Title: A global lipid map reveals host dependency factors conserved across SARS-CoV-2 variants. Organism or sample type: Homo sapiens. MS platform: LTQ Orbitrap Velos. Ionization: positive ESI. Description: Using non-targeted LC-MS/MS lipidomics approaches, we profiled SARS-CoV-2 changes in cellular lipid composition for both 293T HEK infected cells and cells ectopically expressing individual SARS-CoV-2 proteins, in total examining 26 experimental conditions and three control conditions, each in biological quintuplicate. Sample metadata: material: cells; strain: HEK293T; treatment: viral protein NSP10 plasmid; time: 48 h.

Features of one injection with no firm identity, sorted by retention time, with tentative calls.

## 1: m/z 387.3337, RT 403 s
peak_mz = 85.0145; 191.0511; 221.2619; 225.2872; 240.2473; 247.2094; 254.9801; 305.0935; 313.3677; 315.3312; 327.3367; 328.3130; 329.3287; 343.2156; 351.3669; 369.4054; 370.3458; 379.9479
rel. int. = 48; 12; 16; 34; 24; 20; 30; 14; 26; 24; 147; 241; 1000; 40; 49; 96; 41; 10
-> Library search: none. Candidate ion formulas, none certain: C20H43N4O3+ (36% of fragment height).

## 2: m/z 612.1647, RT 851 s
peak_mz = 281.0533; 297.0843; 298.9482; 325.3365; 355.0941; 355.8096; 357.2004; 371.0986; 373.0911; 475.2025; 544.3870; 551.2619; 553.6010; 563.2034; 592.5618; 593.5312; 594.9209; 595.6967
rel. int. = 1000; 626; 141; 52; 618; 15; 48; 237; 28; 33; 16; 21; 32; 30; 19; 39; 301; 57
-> Reads as siloxane background ion. This scan alone may not settle the call.

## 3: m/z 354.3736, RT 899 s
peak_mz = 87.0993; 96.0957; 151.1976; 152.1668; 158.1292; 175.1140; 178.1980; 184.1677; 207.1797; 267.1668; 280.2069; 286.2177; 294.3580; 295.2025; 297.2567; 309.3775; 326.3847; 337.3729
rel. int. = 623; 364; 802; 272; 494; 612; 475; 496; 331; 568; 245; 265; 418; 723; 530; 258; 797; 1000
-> Best ion formula, uncertain: C23H48NO+. Much of the strong signal is not assigned to this ion.
